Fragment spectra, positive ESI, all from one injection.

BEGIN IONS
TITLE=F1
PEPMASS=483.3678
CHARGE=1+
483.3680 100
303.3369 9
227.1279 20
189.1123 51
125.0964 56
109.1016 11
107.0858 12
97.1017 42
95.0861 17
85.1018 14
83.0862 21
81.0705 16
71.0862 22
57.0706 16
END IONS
Ranked ion formulas (unconfirmed): C28H51O6+ 0.85. If right, neutral C28H50O6, [M+H]+. Under C28H51O6+: main product ions: 227.1279 C12H19O4+, 189.1123 C9H17O4+, 125.0964 C8H13O+, 109.1016 C8H13+, 107.0858 C8H11+, 97.1017 C7H13+, 95.0861 C7H11+, 85.1018 C6H13+, 83.0862 C6H11+, 81.0705 C6H9+, 71.0862 C5H11+, 57.0706 C4H9+. It comes off at 731 s.

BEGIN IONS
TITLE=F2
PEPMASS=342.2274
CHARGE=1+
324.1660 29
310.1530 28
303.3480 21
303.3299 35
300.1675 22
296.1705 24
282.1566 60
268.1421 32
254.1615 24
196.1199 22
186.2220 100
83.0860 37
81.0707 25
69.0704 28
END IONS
Ion formula probably C18H32NO5+. It comes off at 696 s.

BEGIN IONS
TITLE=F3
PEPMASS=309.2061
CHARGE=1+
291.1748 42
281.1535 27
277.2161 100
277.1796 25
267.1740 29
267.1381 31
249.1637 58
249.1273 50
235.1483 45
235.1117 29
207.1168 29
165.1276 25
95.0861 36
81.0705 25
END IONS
Ion formula probably C18H29O4+. The call may need more than this one scan. It comes off at 738 s.

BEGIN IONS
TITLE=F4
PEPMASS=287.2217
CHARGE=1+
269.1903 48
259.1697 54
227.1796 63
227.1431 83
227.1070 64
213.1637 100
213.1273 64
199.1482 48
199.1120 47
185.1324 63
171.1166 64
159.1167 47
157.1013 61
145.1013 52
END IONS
Likely formula C16H30O4 ([M+H]+, ion C16H31O4+). It comes off at 730 s.

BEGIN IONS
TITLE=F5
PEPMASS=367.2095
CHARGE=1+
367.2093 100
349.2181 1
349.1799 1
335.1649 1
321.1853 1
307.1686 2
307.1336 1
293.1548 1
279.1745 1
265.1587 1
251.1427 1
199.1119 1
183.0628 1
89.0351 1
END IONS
Ion formula probably C18H32NaO6+. The call may need more than this one scan. It comes off at 725 s.

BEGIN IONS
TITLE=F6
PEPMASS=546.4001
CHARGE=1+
546.4011 35 precursor
529.3746 50 C29H53O8+ (loss of NH3)
528.4771 37
403.2330 49 C20H35O8+ (loss of C9H21N)
303.3413 40
291.2319 72 C19H31O2+
247.2057 60 C17H27O+
177.1125 38
165.0914 38 C10H13O2+
133.0862 89
121.0652 42 C8H9O+
89.0603 100
85.1019 37 C6H13+
71.0863 47 C5H11+
END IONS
Composition C29H56NO8+; not identified further. This scan alone may not settle the call. Estimated probability 0.97. It comes off at 750 s.

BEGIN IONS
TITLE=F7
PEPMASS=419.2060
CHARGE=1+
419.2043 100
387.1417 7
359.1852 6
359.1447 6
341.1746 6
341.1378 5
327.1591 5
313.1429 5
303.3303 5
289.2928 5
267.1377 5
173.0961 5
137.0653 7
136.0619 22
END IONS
Precursor loses C2H4O2 to 359.1852. It comes off at 625 s.

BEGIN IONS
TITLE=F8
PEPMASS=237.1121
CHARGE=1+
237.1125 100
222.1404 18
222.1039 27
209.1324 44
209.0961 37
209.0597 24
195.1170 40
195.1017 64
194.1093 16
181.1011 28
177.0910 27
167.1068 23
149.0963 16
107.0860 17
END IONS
Composition C13H17O4+; not identified further. It comes off at 637 s.

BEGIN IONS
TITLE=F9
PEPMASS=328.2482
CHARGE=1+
328.2480 39 precursor
310.2385 10 C18H32NO3+ (loss of H2O)
310.1509 8
300.1666 7
296.1379 11
282.1565 9
268.1420 20
254.1260 21
176.1281 74 C8H18NO3+ (loss of C10H16O)
158.1176 100 C8H16NO2+ (loss of C10H18O2)
141.0910 9 C8H13O2+ (loss of C10H21NO2)
140.1070 32 C8H14NO+ (loss of C10H20O3)
123.0806 9 C8H11O+
99.0808 7 C6H11O+
END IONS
Likely formula C18H33NO4 ([M+H]+, ion C18H34NO4+). Estimated probability 0.86. It comes off at 632 s.

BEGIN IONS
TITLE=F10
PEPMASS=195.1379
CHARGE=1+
195.1381 100 precursor
180.0935 5
167.1432 1 C11H19O+ (loss of CO)
167.0856 3
165.0699 2
149.1326 1 C11H17+ (loss of CH2O2)
139.0753 1 C8H11O2+ (loss of C4H8)
138.0663 2
135.1169 1 C10H15+ (loss of C2H4O2)
135.0806 3 C9H11O+ (loss of C3H8O)
121.1014 2 C9H13+ (loss of C3H6O2)
107.0859 2 C8H11+ (loss of C4H8O2)
95.0861 1 C7H11+ (loss of C5H8O2)
93.0704 2 C7H9+ (loss of C5H10O2)
END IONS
Composition C12H19O2+; not identified further. Estimated probability 1.00. It comes off at 684 s.

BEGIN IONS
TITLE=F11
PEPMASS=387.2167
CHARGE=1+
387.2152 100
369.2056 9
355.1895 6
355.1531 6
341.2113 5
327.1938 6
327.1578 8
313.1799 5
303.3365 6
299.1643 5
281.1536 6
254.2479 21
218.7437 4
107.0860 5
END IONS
Precursor loses CH2O2 to 341.2113. By mass alone: 107.0860 C8H11+. It comes off at 692 s.

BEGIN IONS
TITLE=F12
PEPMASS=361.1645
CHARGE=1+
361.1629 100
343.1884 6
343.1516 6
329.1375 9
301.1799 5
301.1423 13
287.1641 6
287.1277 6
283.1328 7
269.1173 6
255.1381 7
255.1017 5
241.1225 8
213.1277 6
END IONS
Precursor loses C2H2O3 to 287.1641. It comes off at 631 s.

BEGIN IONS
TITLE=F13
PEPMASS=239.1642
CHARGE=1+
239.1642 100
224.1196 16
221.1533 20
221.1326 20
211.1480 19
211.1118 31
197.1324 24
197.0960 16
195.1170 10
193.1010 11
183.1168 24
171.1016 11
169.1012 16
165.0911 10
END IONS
Ion formula probably C14H23O3+. It comes off at 675 s.

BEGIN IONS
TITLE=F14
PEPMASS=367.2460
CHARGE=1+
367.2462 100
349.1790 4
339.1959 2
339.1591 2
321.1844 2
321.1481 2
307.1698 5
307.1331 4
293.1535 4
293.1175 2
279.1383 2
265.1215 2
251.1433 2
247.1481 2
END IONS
Unknown. It comes off at 663 s.

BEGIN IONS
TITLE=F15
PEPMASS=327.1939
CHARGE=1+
327.1939 100 precursor
309.2208 2
309.1852 3
299.2004 2
295.1693 5
267.1742 4 C19H23O+ (loss of H5NaO2)
267.1379 4
253.1588 4 C18H21O+ (loss of CH7NaO2)
225.1276 3 C16H17O+ (loss of C3H11NaO2)
211.1113 2
145.1010 2 C11H13+ (loss of C8H15NaO3)
118.0322 3
95.0164 6
81.0704 2 C6H9+
END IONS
Ion formula probably C19H28NaO3+. This ion alone may not settle the call. Estimated probability 0.88. It comes off at 739 s.

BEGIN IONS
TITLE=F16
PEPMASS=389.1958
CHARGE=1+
389.1949 100 precursor
371.1826 7
357.1688 8
357.1311 8
329.1723 6
329.1365 10
311.1641 7 C20H23O3+ (loss of C2H6O3)
311.1283 6 C19H19O4+ (loss of C3H10O2)
303.3341 7
297.1490 8 C19H21O3+ (loss of C3H8O3)
283.1321 7
269.1179 8 C17H17O3+ (loss of C5H12O3)
255.1379 6 C17H19O2+ (loss of C5H10O4)
241.1226 7 C16H17O2+ (loss of C6H12O4)
END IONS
Likely formula C22H28O6 ([M+H]+, ion C22H29O6+). Estimated probability 0.75. It comes off at 621 s.

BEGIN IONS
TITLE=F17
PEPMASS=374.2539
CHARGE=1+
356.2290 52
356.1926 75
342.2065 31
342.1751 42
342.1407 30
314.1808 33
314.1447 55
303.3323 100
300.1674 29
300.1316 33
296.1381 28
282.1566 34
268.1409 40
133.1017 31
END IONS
By mass alone: 133.1017 C10H13+. It comes off at 666 s.

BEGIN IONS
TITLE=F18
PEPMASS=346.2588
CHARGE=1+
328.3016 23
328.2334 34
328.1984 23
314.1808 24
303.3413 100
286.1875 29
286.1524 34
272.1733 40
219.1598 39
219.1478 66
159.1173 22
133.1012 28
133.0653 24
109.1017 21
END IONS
By mass alone: 133.1012 C10H13+, 109.1017 C8H13+. It comes off at 724 s.

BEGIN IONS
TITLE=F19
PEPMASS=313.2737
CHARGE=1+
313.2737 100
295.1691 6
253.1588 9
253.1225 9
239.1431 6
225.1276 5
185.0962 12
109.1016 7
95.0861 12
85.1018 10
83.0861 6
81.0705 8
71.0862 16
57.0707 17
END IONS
A weak lead: MG 16:0, C19H38O4, [M+H-H2O]+. It comes off at 697 s.

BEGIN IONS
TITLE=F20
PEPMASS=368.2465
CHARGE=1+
368.2470 66 precursor
288.2897 100 C17H38NO2+ (loss of SO3)
270.2791 10 C17H36NO+ (loss of H2O4S)
END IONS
Likely formula C17H37NO5S ([M+H]+, ion C17H38NO5S+). Estimated probability 0.72. It comes off at 658 s.

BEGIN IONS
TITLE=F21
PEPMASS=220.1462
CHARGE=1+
220.1462 100 precursor
205.1016 11
184.1696 18 C11H22NO+ (loss of HCl)
174.1355 7
167.1432 18
160.1202 14
149.1326 33
114.0917 8 C6H12NO+ (loss of C5H11Cl)
111.0809 7 C7H11O+ (loss of C4H12ClN)
107.0859 7 C8H11+ (loss of C3H12ClNO)
100.0761 8 C5H10NO+ (loss of C6H13Cl)
97.0653 7 C6H9O+ (loss of C5H14ClN)
83.0861 21 C6H11+ (loss of C5H12ClNO)
69.0706 15 C5H9+ (loss of C6H14ClNO)
END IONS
Ion formula probably C11H23ClNO+. Estimated probability 0.78. It comes off at 648 s.

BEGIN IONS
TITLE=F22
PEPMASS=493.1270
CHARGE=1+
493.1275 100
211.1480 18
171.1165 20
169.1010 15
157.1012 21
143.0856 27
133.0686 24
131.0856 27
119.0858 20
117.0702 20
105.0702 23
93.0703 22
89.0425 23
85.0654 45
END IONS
By mass alone: 157.1012 C12H13+, 143.0856 C11H11+, 131.0856 C10H11+, 119.0858 C9H11+, 117.0702 C9H9+, 105.0702 C8H9+, 93.0703 C7H9+, 85.0654 C5H9O+. Ranked ion formulas (unconfirmed): C22H25N2O9S+ 0.13. It comes off at 620 s.

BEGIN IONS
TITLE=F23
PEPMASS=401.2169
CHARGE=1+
401.2188 50 precursor
369.1687 4
273.1693 4
255.1591 9 C14H23O4+ (loss of C6H10O4)
201.1121 100 C10H17O4+
183.1015 12 C10H15O3+
147.0652 15 C6H11O4+
129.0548 26 C6H9O3+
115.0870 7
111.0444 33 C6H7O2+
101.0601 14 C5H9O2+
83.0498 6 C5H7O+
55.0550 9 C4H7+
END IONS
Ion formula probably C20H33O8+. Estimated probability 0.82. It comes off at 674 s.

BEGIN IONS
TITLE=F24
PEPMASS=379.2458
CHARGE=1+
379.2466 100 precursor
361.2357 11 C20H34NaO4+ (loss of H2O)
319.1706 3
317.2455 3 C19H34NaO2+ (loss of CH2O3)
305.1540 2
303.3424 2
291.2293 9 C17H32NaO2+ (loss of C3H4O3)
211.1117 2
157.1014 2 C12H13+
133.1014 2 C10H13+
121.1016 2 C9H13+
107.0860 2 C8H11+
105.0705 2 C8H9+
95.0861 2 C7H11+
END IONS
Ion formula probably C20H36NaO5+. Estimated probability 0.85. It comes off at 724 s.

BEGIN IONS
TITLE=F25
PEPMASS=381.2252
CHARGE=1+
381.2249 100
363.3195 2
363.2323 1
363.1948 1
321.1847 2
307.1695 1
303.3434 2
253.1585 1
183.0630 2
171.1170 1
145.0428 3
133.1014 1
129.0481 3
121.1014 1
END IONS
By mass alone: 171.1170 C13H15+, 133.1014 C10H13+, 121.1014 C9H13+. It comes off at 743 s.

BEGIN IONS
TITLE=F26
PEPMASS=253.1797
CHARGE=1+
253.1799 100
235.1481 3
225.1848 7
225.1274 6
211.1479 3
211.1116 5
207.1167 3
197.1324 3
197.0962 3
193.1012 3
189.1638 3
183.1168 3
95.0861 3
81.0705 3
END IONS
Composition C15H25O3+; not identified further. It comes off at 674 s.

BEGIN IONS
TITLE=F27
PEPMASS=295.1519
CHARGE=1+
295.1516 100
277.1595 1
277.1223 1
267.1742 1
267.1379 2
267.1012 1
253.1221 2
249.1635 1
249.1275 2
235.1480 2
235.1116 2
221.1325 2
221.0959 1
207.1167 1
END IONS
Reads as calcium adduct ion (CaC14H27N2S+). Estimated probability 0.55. It comes off at 621 s.

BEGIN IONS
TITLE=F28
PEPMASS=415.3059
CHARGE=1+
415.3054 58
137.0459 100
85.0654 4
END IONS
By mass alone: 137.0459 C5H5N4O+. Ranked ion formulas (unconfirmed): C24H39N4O2+ 0.14. It comes off at 747 s.

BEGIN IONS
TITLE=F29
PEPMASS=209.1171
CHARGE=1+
209.1175 100 precursor
194.1093 11
193.1223 9
191.1067 21 C12H15O2+ (loss of H2O)
181.1012 23
179.0856 6
167.0856 7
166.0778 9
163.1118 8 C11H15O+ (loss of CH2O2)
149.0962 10 C10H13O+ (loss of C2H4O2)
145.1014 5 C11H13+ (loss of CH2O2 + H2O)
135.0805 5 C9H11O+ (loss of C3H6O2)
125.0600 5 C7H9O2+ (loss of C5H8O)
111.0444 5 C6H7O2+ (loss of C6H10O)
END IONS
Composition C12H17O3+; not identified further. Estimated probability 1.00. It comes off at 639 s.

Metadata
Listed for the study as a whole: Synechococcus, environmental samples
Acquired on: Orbitrap QExactive HF
Preparation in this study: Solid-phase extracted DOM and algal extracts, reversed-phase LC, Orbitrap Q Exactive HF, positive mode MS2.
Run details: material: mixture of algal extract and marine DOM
Data set: DOM Interlab-LCMS 2021 - lab15
Keywords: DOM, Interlab Study
Repository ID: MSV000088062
